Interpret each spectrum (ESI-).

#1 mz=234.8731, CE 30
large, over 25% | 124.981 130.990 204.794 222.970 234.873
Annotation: Likely inorganic or metal-containing ion. Elutes at 3.1 min.

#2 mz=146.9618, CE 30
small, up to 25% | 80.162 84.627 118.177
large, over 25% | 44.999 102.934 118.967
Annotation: Likely inorganic or metal-containing ion. This scan alone may not settle the call. Elutes at 3.2 min.

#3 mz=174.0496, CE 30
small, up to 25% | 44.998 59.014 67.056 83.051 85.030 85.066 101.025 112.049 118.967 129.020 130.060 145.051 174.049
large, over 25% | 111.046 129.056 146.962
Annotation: Ion C7H9O5-, likely [M-H]- of C7H10O5; structure open. What was isolated is the M+1 isotope of that ion. Elutes at 3.4 min.

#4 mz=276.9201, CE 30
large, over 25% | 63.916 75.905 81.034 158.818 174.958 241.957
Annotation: Likely inorganic or metal-containing ion. The spectrum may be mixed. Elutes at 3.6 min.

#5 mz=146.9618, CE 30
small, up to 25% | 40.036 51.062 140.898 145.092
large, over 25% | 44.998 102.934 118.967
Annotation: Likely inorganic or metal-containing ion. This scan alone may not settle the call. Elutes at 3.8 min.

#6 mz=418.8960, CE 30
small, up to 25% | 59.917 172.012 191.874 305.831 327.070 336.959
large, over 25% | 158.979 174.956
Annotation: Likely inorganic or metal-containing ion. Elutes at 3.8 min.

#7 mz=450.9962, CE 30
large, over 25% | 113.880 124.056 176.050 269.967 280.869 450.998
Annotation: Likely inorganic or metal-containing ion. Elutes at 3.9 min.

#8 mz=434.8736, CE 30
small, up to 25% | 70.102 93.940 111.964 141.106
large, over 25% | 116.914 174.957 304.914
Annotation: Likely inorganic or metal-containing ion. Elutes at 4.0 min.

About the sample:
Instrument: Thermo Orbitrap Exploris 120
Study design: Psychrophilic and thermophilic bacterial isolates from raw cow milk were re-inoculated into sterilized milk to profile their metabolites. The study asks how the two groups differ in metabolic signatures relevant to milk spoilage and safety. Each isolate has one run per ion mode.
This injection: strain: isolate A40; material: sterilized milk culture; group: psychrophile; method: negative ion mode; treatment: psychrophilic isolate inoculated, 6.5 C for 10 days
Study: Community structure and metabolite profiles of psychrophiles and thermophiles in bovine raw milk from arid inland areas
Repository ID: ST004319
